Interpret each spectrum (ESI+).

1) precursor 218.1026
54.034   20 = C3H4N+
81.045   50 = C4H5N2+
93.045   16 = C5H5N2+
95.061   19 = C5H7N2+
108.056   17 = C5H6N3+
120.056   13 = C6H6N3+ (loss of C4H6N2O)
121.063   19 = C6H7N3+•
122.071   55 = C6H8N3+ (loss of C4H4N2O)
134.071   21 = C7H8N3+ (loss of C3H4N2O)
135.066   42 = C6H7N4+ (loss of C4H5NO)
149.082   23 = C7H9N4+ (loss of C3H3NO)
159.066   17 = C8H7N4+ (loss of C2H5NO)
161.082   16 = C8H9N4+ (loss of C2H3NO)
176.093   39 = C8H10N5+ (loss of C2H2O)
177.077   15 = C8H9N4O+ (loss of C2H3N)
177.113   14
180.076   100
218.103   42 = precursor
Call: Tentative composition C10H12N5O+. Another ion of the same compound would help confirm this. Confidence 0.85. Retention time: 16.4 min.

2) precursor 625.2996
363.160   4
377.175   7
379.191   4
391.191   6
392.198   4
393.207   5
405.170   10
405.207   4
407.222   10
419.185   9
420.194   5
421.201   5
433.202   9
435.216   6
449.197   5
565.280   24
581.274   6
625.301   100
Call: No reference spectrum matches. Formula candidates: C35H45O10+ (score 0.81, explains 100%). Top candidate: [M+H]+ of C35H44O10. Under C35H45O10+: main product ions: 581.274 C33H41O9+, 565.280 C33H41O8+, 449.197 C27H29O6+, 435.216 C27H31O5+, 433.202 C27H29O5+, 421.201 C26H29O5+, 419.185 C26H27O5+, 407.222 C26H31O4+, 405.207 C26H29O4+, 405.170 C25H25O5+, 393.207 C25H29O4+, 391.191 C25H27O4+, 379.191 C24H27O4+, 377.175 C24H25O4+, 363.160 C23H23O4+. Losses from the precursor: C2H4O2 to 565.280. Retention time: 16.4 min.

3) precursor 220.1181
68.050   17 = C4H6N+
69.045   13 = C3H5N2+
81.045   12 = C4H5N2+
95.061   19 = C5H7N2+
96.056   17 = C4H6N3+
97.064   12
98.072   18 = C4H8N3+
109.076   13 = C6H9N2+
110.071   22 = C5H8N3+
120.056   16 = C6H6N3+
122.071   14 = C6H8N3+ (loss of C4H6N2O)
136.087   28 = C7H10N3+ (loss of C3H4N2O)
137.082   60 = C6H9N4+ (loss of C4H5NO)
161.082   28 = C8H9N4+ (loss of C2H5NO)
163.085   13 = C7H9N5+•
178.108   100 = C8H12N5+ (loss of C2H2O)
179.092   44 = C8H11N4O+ (loss of C2H3N)
220.119   38 = precursor
Call: Tentative composition C10H14N5O+. Confidence 0.69. Retention time: 17.0 min.

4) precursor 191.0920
56.050   11 = C3H6N+
67.030   17 = C3H3N2+
68.050   19 = C4H6N+
80.050   13 = C5H6N+
81.045   18 = C4H5N2+
83.061   15 = C4H7N2+
95.061   20 = C5H7N2+ (loss of C4H4N2O)
97.076   12 = C5H9N2+ (loss of C4H2N2O)
107.061   15 = C6H7N2+ (loss of C3H4N2O)
108.056   38 = C5H6N3+ (loss of C4H5NO)
109.076   32 = C6H9N2+ (loss of C3H2N2O)
111.092   13
122.071   23 = C6H8N3+ (loss of C3H3NO)
148.087   17 = C8H10N3+ (loss of HNCO)
149.082   100 = C7H9N4+ (loss of C2H2O)
150.085   11
150.102   21
191.092   25 = precursor
Call: C9H11N4O+; most likely C9H10N4O as [M+H]+. No structure assigned. Confidence 0.78. Retention time: 17.1 min.

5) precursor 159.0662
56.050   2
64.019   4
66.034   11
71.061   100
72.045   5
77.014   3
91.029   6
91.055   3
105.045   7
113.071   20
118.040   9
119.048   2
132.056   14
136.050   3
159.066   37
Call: C8H7N4+; most likely C8H6N4 as [M+H]+. No structure assigned. Retention time: 17.1 min.

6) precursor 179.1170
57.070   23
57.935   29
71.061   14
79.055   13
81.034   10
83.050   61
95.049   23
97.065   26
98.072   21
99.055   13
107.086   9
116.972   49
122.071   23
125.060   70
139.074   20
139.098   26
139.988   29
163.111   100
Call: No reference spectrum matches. Formula: undetermined. Low-mass fragments fit 139.098 C6H11N4+, 122.071 C6H8N3+, 107.086 C8H11+, 99.055 C4H7N2O+, 97.065 C6H9O+, 95.049 C6H7O+, 83.050 C5H7O+, 81.034 C5H5O+, 79.055 C6H7+, 71.061 C3H7N2+, 57.070 C4H9+. Retention time: 17.2 min.

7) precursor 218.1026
54.034   28 = C3H4N+
81.045   68 = C4H5N2+
93.045   28 = C5H5N2+
95.061   40 = C5H7N2+
107.061   22 = C6H7N2+
108.056   28 = C5H6N3+
109.076   21 = C6H9N2+
120.056   26 = C6H6N3+ (loss of C4H6N2O)
122.071   60 = C6H8N3+ (loss of C4H4N2O)
134.071   44 = C7H8N3+ (loss of C3H4N2O)
135.066   48 = C6H7N4+ (loss of C4H5NO)
136.087   36 = C7H10N3+ (loss of C3H2N2O)
149.082   32 = C7H9N4+ (loss of C3H3NO)
161.082   32 = C8H9N4+ (loss of C2H3NO)
176.093   54 = C8H10N5+ (loss of C2H2O)
177.113   28
180.076   100
218.103   57 = precursor
Call: Ion formula C10H12N5O+; adduct and structure open. Another ion of the same compound would help confirm this. Confidence 0.91. Retention time: 17.5 min.

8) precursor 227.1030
54.034   13 = C3H4N+
67.030   14 = C3H3N2+
81.045   17 = C4H5N2+
93.045   15 = C5H5N2+
106.040   15 = C5H4N3+
116.972   21
117.980   13
120.056   24 = C6H6N3+
132.055   23 = C7H6N3+ (loss of C4H5N3)
145.051   28 = C7H5N4+ (loss of C4H6N2)
146.058   15 = C7H6N4+•
159.066   47 = C8H7N4+ (loss of C3H4N2)
161.082   18 = C8H9N4+ (loss of C3H2N2)
180.076   17
186.077   65 = C9H8N5+ (loss of C2H3N)
187.085   28 = C9H9N5+•
200.093   33 = C10H10N5+ (loss of HCN)
227.104   100 = precursor
Call: Tentative composition C11H11N6+. Confidence 0.59. Retention time: 18.4 min.

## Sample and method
Species: Arabidopsis thaliana
MS platform: Q Exactive
Run details: genotype: wild type (Col); material: leaves; extract: methanol-water (1:1); setting: ambient light; time: 1 h after wounding; treatment: wounding; method: C18 reverse phase, positive ESI, Q Exactive
Title: Athaliana WT mutant 0-6h positive mode
